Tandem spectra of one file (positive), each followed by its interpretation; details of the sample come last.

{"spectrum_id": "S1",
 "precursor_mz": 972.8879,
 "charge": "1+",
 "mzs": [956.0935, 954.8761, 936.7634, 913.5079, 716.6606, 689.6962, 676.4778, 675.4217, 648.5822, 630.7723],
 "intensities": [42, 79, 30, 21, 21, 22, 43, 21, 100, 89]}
The ion is C62H118NO6+. Observed at 69.1 min.

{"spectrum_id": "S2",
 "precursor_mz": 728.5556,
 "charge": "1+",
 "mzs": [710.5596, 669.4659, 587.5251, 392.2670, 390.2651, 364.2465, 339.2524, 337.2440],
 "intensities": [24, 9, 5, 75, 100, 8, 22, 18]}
The ion is C41H79NO7P+. Class: Glycerophospholipids. A better scan would help confirm this. Estimated probability 0.94. Observed at 52.5 min.
Peaks:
- m/z 364.2465 C21H34NO4+
- m/z 339.2524 C20H35O4+

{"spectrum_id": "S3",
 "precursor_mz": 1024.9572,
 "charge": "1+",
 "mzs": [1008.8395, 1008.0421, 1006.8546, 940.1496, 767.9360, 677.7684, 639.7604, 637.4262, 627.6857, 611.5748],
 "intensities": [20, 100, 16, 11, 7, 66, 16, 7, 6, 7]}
Ion formula probably C67H126NO5+. A better scan would help confirm this. Much of the strong signal is not assigned to this ion. Observed at 75.8 min.

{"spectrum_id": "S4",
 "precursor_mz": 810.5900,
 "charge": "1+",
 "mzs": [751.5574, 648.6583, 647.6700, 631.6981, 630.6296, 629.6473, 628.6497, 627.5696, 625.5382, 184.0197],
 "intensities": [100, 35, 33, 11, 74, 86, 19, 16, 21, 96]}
Tentatively the lipid PC 38:4 (C46H84NO8P, [M+H]+). A better scan would help confirm this. Estimated probability 0.64. Observed at 53.0 min.
Peaks:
- m/z 751.5574 C44H80O7P+ loss of C2H5NO
- m/z 627.5696 C42H75O3+

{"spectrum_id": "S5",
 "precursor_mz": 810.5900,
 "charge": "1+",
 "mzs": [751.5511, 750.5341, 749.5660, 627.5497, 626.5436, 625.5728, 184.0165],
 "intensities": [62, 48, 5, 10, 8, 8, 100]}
Ion formula probably C46H85NO8P+. A better scan would help confirm this. Observed at 43.5 min.

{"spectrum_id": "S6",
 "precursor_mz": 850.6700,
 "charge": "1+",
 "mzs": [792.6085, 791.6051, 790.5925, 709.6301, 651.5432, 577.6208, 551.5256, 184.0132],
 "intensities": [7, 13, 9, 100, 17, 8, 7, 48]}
Ion formula probably C50H93NO7P+. A better scan would help confirm this. Observed at 56.2 min.

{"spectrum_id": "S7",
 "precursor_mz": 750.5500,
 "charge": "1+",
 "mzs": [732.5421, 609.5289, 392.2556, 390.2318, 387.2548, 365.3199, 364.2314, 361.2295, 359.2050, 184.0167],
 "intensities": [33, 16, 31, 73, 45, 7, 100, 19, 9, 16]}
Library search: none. No formula scored well. Precursor loses H2O to 732.5421, C2H8NO4P to 609.5289. Observed at 59.4 min.

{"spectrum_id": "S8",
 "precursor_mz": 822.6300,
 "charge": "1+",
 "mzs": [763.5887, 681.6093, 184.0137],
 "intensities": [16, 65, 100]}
Ion formula probably C48H89NO7P+. Estimated probability 0.60. Observed at 52.6 min.
Peaks:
- m/z 763.5887 C45H82NO6P+•
- m/z 184.0137 C7H7NO3P+

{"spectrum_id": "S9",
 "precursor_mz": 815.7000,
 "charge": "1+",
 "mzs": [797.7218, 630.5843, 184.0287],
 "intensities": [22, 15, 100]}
Ion formula probably C47H96N2O6P+. A better scan would help confirm this. Observed at 61.2 min.

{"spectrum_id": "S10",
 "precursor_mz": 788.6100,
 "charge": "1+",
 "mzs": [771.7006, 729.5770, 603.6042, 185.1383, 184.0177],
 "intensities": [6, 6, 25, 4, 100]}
Ion formula probably C44H87NO8P+. A better scan would help confirm this. Much of the strong signal is not assigned to this ion. Observed at 73.9 min.

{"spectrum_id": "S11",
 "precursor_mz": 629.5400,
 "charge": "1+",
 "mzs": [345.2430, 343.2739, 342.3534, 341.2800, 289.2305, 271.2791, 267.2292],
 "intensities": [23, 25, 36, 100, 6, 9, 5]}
Ion formula probably C41H71O4+. The selected precursor is its M+2 isotope peak. Estimated probability 0.51. Observed at 84.3 min.

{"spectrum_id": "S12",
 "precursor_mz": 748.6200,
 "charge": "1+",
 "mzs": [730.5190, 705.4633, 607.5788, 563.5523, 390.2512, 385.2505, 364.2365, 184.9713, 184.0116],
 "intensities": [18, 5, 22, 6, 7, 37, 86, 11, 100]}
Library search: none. Tentative formulas, best first: C42H87NO7P+ (74% of fragment height). Observed at 61.7 min.

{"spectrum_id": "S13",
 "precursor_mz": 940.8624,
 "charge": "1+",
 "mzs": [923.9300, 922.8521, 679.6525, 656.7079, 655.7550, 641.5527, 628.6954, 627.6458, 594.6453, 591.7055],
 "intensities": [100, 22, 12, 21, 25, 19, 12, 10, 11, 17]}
Ion formula probably C61H114NO5+. Observed at 71.7 min.

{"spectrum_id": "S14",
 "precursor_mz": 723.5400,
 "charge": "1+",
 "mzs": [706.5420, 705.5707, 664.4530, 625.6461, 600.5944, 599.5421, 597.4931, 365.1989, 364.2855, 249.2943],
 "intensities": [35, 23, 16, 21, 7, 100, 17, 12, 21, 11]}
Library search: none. Tentative formulas, best first: C39H81O7P2+ (62% of fragment height). Observed at 85.5 min.

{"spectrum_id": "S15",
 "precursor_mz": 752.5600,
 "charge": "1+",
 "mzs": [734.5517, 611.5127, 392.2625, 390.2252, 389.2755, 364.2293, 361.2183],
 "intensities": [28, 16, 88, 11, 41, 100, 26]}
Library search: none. Tentative formulas, best first: C43H78NO9+ (91% of fragment height); C41H79NNaO9+ (94% of fragment height). The first would be C43H77NO9 as [M+H]+. Under C43H78NO9+: fragments: 734.5517 C43H76NO8+, 392.2625 C19H38NO7+, 390.2252 C22H32NO5+, 364.2293 C17H34NO7+, 361.2183 C18H33O7+. Precursor loses H2O to 734.5517. Observed at 48.4 min.

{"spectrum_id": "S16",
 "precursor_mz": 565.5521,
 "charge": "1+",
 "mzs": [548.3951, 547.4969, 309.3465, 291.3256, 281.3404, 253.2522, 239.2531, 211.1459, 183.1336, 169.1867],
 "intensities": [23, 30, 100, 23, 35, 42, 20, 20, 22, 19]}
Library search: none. No formula scored well. Observed at 73.0 min.

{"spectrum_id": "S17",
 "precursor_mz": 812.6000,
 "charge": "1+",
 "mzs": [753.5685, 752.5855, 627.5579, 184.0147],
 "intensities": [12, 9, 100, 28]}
Ion formula probably C46H85NO8P+. The selected precursor is its M+2 isotope peak. Estimated probability 0.61. Observed at 54.7 min.

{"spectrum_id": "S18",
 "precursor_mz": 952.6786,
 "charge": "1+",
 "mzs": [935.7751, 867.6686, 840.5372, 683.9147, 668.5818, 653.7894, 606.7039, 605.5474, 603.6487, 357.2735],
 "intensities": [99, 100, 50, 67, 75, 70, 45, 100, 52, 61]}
Ion formula probably C50H99NO13P+. Observed at 87.5 min.

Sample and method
Source: Homo sapiens
Instrument: LTQ Orbitrap Velos
Preparation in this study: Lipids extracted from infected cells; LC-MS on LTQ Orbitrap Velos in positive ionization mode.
Strain: 2B4
Method: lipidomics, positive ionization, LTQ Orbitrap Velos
Treatment: mock infection
Time: 36 h post-infection
Dose: MOI 5
Material: cells
Dataset: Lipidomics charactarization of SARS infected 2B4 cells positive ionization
